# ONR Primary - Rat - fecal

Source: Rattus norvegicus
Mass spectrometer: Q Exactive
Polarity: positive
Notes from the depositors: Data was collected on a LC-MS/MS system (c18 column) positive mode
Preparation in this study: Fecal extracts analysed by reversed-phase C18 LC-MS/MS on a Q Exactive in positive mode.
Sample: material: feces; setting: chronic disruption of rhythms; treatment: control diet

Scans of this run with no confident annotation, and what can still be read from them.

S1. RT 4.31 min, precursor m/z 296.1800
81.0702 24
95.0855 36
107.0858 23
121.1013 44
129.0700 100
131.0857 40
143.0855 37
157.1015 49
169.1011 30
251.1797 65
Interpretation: Fragments with one fitting formula: 131.0857 C10H11+, 121.1013 C9H13+, 107.0858 C8H11+, 95.0855 C7H11+, 81.0702 C6H9+.

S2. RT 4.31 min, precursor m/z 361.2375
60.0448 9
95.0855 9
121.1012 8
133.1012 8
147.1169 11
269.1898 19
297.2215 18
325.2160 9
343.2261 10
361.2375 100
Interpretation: Likely formula C22H32O4 ([M+H]+, ion C22H33O4+). Confidence 0.82.
Structure candidates for C22H32O4 [M+H]+, most likely first: 0.09 CC(C(=O)O)C1CCC2C3CCC4CC5CCC4(C)C3(O5)C(=O)CC12C | 0.04 CC(C(=O)O)C1CCC2C3CCC4CC(=O)CCC4(C)C3C(=O)CC12C | 0.03 CC(C(=O)O)C1CCC2C3CC(=O)C4CC(=O)CCC4(C)C3CCC12C (in silico) | 0.84 other
Annotated peaks: 95.0855: C7H11+ | 121.1012: C9H13+ | 133.1012: C10H13+ | 147.1169: C11H15+ | 269.1898: C19H25O+ | 297.2215: C21H29O+ | 325.2160: C22H29O2+ | 343.2261: C22H31O3+ | 361.2375: precursor

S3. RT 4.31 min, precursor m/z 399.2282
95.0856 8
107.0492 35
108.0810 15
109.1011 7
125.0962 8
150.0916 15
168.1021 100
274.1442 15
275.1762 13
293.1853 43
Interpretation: Likely formula C23H30N2O4 ([M+H]+, ion C23H31N2O4+). Confidence 0.82.
Annotated peaks: 95.0856: C7H11+ | 107.0492: C7H7O+ | 108.0810: C7H10N+ | 109.1011: C8H13+ | 125.0962: C8H13O+ | 150.0916: C9H12NO+ | 168.1021: C9H14NO2+ | 274.1442: C16H20NO3+ | 275.1762: C16H23N2O2+ | 293.1853: C16H25N2O3+

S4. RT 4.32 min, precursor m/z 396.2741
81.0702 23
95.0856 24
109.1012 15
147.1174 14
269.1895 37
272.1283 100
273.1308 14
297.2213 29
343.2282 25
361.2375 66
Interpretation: Likely formula C22H34O5 ([M+NH4]+, ion C22H38NO5+). Class: Steroids and steroid derivatives. Confidence 0.98.
Annotated peaks: 81.0702: C6H9+ | 95.0856: C7H11+ | 109.1012: C8H13+ | 147.1174: C11H15+ | 269.1895: C19H25O+ | 297.2213: C21H29O+ | 343.2282: C22H31O3+ | 361.2375: C22H33O4+

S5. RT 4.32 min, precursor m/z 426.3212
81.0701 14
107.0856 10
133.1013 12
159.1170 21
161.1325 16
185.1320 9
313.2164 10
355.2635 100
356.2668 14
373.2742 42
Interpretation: Likely Muricholic acid, CC(CCC(=O)O)C1CCC2C3C(O)C(O)C4CC(O)CCC4(C)C3CCC12C (C24H40O5, [M+NH4]+). Class: Steroids and steroid derivatives. Confidence 0.72.
Structure candidates for C24H40O5 [M+NH4]+, most likely first: 0.72 Muricholic acid, CC(CCC(=O)O)C1CCC2C3C(O)C(O)C4CC(O)CCC4(C)C3CCC12C | 0.05 CC(CCC(=O)O)C1CCC2C3C(O)CC4CC(O)CCC4(C)C3C(O)CC12C | 0.23 other
Annotated peaks: 81.0701: C6H9+ | 107.0856: C8H11+ | 133.1013: C10H13+ | 159.1170: C12H15+ | 161.1325: C12H17+ | 185.1320: C14H17+ | 313.2164: C21H29O2+ | 355.2635: C24H35O2+ | 373.2742: C24H37O3+

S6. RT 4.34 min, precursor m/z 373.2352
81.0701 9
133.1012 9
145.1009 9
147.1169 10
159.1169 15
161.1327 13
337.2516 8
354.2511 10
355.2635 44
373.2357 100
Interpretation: Best ion formula, uncertain: C21H34NaO4+. Confidence 0.50.
Structure candidates for C21H34O4 [M+Na]+, most likely first: 0.38 Tetrahydrocorticosterone, CC12CC(O)C3C(CCC4CC(O)CCC43C)C1CCC2C(=O)CO | 0.62 other
Annotated peaks: 81.0701: C6H9+ | 133.1012: C10H13+ | 145.1009: C11H13+ | 147.1169: C11H15+ | 159.1169: C12H15+ | 161.1327: C12H17+ | 373.2357: precursor

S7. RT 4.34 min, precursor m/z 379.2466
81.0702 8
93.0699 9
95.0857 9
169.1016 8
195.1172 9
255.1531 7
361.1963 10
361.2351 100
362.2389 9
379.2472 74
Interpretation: Best ion formula, uncertain: C20H36NaO5+. A better scan would help confirm this. Confidence 0.87.
Annotated peaks: 81.0702: C6H9+ | 93.0699: C7H9+ | 95.0857: C7H11+ | 169.1016: C13H13+ | 195.1172: C15H15+ | 361.2351: C20H34NaO4+ | 379.2472: precursor

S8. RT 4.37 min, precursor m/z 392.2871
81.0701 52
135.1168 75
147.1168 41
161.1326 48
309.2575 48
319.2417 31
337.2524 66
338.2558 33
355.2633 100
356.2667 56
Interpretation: Likely 12-Ketolithocholic acid, CC(CCC(=O)O)C1CCC2C3CCC4CC(O)CCC4(C)C3CC(=O)C12C or a close isomer (C24H38O4, [M+H]+). The selected precursor is its M+1 isotope peak. Confidence 0.78.

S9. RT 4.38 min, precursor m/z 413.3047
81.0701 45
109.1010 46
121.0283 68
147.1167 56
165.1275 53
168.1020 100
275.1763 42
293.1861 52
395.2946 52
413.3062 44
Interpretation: Likely formula C27H40O3 ([M+H]+, ion C27H41O3+). Confidence 0.75.
Structure candidates, most likely first: 0.40 Calcipotriol, C=C1C(=CC=C2CCCC3(C)C2CCC3C(C)C=CC(O)C2CC2)CC(O)CC1O as [M+H]+ | 0.08 CC(CCC(=O)C(C)(C)O)C1CCC2C3=CC=C4CC(O)CC(O)C4(C)C3CCC21C as [M+H-H2O]+ | 0.04 dihydroxy-24-oxocalciol, C=C1C(=CC=C2CCCC3(C)C2CCC3C(C)CCC(=O)C(C)(C)O)CC(O)CC1O as [M+H-H2O]+ | 0.48 other
Annotated peaks: 81.0701: C6H9+ | 109.1010: C8H13+ | 121.0283: C7H5O2+ | 147.1167: C11H15+ | 165.1275: C11H17O+ | 395.2946: C27H39O2+ | 413.3062: precursor

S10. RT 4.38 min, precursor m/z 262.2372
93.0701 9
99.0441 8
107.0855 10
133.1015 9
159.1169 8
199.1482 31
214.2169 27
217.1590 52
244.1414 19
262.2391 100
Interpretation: Composition C14H32NO3+; not identified further. A better scan would help confirm this.

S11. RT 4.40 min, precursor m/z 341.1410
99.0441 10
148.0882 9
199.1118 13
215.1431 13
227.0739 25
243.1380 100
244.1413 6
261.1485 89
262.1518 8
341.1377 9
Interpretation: Best ion formula, uncertain: C17H25O5S+. This ion alone may not settle the call. Confidence 0.85.
Annotated peaks: 99.0441: C5H7O2+ | 199.1118: C14H15O+ | 215.1431: C15H19O+ | 227.0739: C11H15O3S+ | 243.1380: C16H19O2+ | 261.1485: C16H21O3+

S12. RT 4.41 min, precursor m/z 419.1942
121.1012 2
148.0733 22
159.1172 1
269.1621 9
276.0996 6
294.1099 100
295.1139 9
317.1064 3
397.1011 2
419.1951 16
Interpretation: Likely formula C23H28N2O4 ([M+Na]+, ion C23H28N2NaO4+). Confidence 0.78.
Annotated peaks: 148.0733: C7H11NNaO+ | 269.1621: C15H22N2NaO+ | 276.0996: C16H15NNaO2+ | 294.1099: C16H17NNaO3+ | 419.1951: precursor

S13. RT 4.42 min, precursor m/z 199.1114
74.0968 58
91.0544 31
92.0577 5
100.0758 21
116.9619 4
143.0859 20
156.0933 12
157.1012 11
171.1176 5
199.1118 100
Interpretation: Composition C14H15O+; not identified further. A better scan would help confirm this.

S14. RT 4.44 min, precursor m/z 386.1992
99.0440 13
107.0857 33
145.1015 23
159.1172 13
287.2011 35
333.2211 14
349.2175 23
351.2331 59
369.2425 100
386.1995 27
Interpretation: Fragments with one fitting formula: 159.1172 C12H15+, 145.1015 C11H13+, 107.0857 C8H11+, 99.0440 C5H7O2+.

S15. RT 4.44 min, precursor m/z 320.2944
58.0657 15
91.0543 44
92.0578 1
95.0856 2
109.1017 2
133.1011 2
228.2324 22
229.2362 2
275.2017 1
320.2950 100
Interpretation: Likely formula C21H38NO ([M]+, ion C21H38NO+). Confidence 0.92.
Structure candidates for C21H38NO [M]+, most likely first: 0.30 benzyl-(2-hydroxydodecyl)-dimethylazanium, CCCCCCCCCCC(O)C[N+](C)(C)Cc1ccccc1 | 0.11 benzyl-(11-hydroxydodecyl)-dimethylazanium, CC(O)CCCCCCCCCC[N+](C)(C)Cc1ccccc1 | 0.04 benzyl-(12-hydroxydodecyl)-dimethylazanium, C[N+](C)(CCCCCCCCCCCCO)Cc1ccccc1 | 0.04 benzyl-(7-hydroxydodecyl)-dimethylazanium, CCCCCC(O)CCCCCC[N+](C)(C)Cc1ccccc1 | 0.51 other
Annotated peaks: 58.0657: C3H8N+ | 91.0543: C7H7+ | 133.1011: C10H13+ | 228.2324: C14H30NO+ | 320.2950: precursor

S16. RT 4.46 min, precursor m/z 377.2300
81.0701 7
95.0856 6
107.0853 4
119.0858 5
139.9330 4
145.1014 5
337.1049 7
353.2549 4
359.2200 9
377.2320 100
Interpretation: Likely formula C20H34O5 ([M+Na]+, ion C20H34NaO5+). Confidence 0.77.
Structure candidates for C20H34O5 [M+Na]+, most likely first: 0.22 dinoprost, CCCCCC(O)C=CC1C(O)CC(O)C1CC=CCCCC(=O)O | 0.78 other
Annotated peaks: 81.0701: C6H9+ | 95.0856: C7H11+ | 107.0853: C8H11+ | 119.0858: C9H11+ | 145.1014: C11H13+ | 359.2200: C20H32NaO4+ | 377.2320: precursor

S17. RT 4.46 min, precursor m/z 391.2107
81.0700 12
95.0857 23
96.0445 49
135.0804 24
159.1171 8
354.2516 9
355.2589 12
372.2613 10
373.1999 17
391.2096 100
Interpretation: Best ion formula, uncertain: C22H31O6+. Confidence 0.79.
Annotated peaks: 81.0700: C6H9+ | 95.0857: C7H11+ | 135.0804: C9H11O+ | 159.1171: C12H15+ | 373.1999: C22H29O5+ | 391.2096: precursor

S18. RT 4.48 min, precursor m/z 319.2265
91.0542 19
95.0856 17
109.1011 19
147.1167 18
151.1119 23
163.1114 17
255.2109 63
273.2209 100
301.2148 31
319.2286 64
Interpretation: Likely formula C20H30O3 ([M+H]+, ion C20H31O3+). Confidence 0.80.
Structure candidates, most likely first: 0.12 Isosteviol, CC12CCC3C(CCC4C(C)(C(=O)O)CCCC34C)(CC1=O)C2 as [M+H]+ | 0.09 Steviol, C=C1CC23CCC4C(C)(C(=O)O)CCCC4(C)C2CCC1(O)C3 as [M+H]+ | 0.07 C=C1CCC2C(C)(C(=O)O)CCCC2(C)C1CCC(=CCO)CO as [M+H-H2O]+ | 0.05 CC(C)C1=CC2(O)CCC3C(C)(C)CCCC34C(=O)OC24CC1 as [M+H]+ | 0.67 other
Annotated peaks: 91.0542: C7H7+ | 95.0856: C7H11+ | 109.1011: C8H13+ | 147.1167: C11H15+ | 151.1119: C10H15O+ | 163.1114: C11H15O+ | 255.2109: C19H27+ | 273.2209: C19H29O+ | 319.2286: precursor

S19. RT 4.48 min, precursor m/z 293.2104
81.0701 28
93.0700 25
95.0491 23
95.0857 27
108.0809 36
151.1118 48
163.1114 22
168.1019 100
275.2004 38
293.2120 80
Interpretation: Composition C18H29O3+; not identified further. Confidence 1.00.
Annotated peaks: 81.0701: C6H9+ | 93.0700: C7H9+ | 95.0491: C6H7O+ | 95.0857: C7H11+ | 151.1118: C10H15O+ | 163.1114: C11H15O+ | 275.2004: C18H27O2+ | 293.2120: precursor

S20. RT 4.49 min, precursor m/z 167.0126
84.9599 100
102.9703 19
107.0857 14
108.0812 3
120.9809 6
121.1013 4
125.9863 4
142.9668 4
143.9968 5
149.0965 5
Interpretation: Reads as inorganic or metal-containing ion. Confidence 0.80.

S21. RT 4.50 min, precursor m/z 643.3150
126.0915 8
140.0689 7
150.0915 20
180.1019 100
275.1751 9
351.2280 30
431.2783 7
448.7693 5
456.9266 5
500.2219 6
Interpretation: Likely formula C33H46N4O7S ([M+H]+, ion C33H47N4O7S+). A better scan would help confirm this. Confidence 0.81.
Annotated peaks: 126.0915: C7H12NO+ | 150.0915: C9H12NO+ | 180.1019: C10H14NO2+ | 275.1751: C16H23N2O2+ | 351.2280: C19H31N2O4+ | 500.2219: C26H34N3O5S+

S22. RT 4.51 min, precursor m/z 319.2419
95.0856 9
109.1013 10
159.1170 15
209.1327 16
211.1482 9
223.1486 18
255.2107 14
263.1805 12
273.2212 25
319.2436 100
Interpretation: Composition C24H31+; not identified further. A better scan would help confirm this. Confidence 0.90.
Annotated peaks: 95.0856: C7H11+ | 109.1013: C8H13+ | 159.1170: C12H15+ | 209.1327: C16H17+ | 211.1482: C16H19+ | 223.1486: C17H19+ | 255.2107: C19H27+ | 263.1805: C20H23+ | 319.2436: precursor

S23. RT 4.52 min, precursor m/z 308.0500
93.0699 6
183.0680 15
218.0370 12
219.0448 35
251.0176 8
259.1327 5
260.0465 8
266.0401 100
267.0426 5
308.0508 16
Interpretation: Tentative formulas, best first: C15H15ClNO2S+ (score 0.86, explains 80%). If right, neutral C15H14ClNO2S, [M+H]+. Assuming C15H15ClNO2S+: main product ions: 266.0401 C13H13ClNOS+, 260.0465 C14H11ClNO2+, 218.0370 C12H9ClNO+, 93.0699 C7H9+. Losses from the precursor: C2H2O to 266.0401.

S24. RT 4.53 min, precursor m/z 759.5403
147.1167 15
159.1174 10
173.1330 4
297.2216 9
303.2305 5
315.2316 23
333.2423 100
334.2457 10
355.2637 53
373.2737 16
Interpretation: Fragments with one fitting formula: 159.1174 C12H15+, 147.1167 C11H15+.

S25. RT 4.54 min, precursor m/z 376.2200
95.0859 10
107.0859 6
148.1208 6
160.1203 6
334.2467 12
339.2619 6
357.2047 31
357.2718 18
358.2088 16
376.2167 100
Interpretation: Fragments with one fitting formula: 107.0859 C8H11+, 95.0859 C7H11+.

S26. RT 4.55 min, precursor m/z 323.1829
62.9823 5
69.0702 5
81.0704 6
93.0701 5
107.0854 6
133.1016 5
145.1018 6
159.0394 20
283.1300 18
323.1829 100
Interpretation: Fragments with one fitting formula: 145.1018 C11H13+, 133.1016 C10H13+, 107.0854 C8H11+, 93.0701 C7H9+, 81.0704 C6H9+, 69.0702 C5H9+.

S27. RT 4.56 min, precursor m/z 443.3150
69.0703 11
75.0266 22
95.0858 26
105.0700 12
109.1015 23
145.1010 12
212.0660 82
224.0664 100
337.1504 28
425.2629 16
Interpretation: Composition C28H43O4+; not identified further. A better scan would help confirm this. Some main peaks are unassigned, so the spectrum may be mixed.

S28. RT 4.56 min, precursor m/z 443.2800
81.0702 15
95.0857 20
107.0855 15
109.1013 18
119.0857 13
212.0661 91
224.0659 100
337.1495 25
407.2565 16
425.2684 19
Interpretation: Fragments with one fitting formula: 119.0857 C9H11+, 109.1013 C8H13+, 107.0855 C8H11+, 95.0857 C7H11+, 81.0702 C6H9+.

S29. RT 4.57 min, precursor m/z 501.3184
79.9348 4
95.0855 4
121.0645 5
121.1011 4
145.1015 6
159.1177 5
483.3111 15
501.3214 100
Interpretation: Best ion formula, uncertain: C28H46NaO6+. This ion alone may not settle the call. Confidence 0.71.
Annotated peaks: 95.0855: C7H11+ | 121.0645: C8H9O+ | 121.1011: C9H13+ | 145.1015: C11H13+ | 159.1177: C12H15+ | 501.3214: precursor

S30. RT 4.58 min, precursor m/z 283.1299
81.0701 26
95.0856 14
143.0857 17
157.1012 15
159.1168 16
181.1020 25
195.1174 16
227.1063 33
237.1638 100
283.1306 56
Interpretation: Best ion formula, uncertain: C16H20NaO3+. Confidence 0.54.
Annotated peaks: 81.0701: C6H9+ | 95.0856: C7H11+ | 143.0857: C11H11+ | 157.1012: C12H13+ | 159.1168: C12H15+ | 181.1020: C14H13+ | 195.1174: C15H15+ | 227.1063: C15H15O2+ | 283.1306: precursor
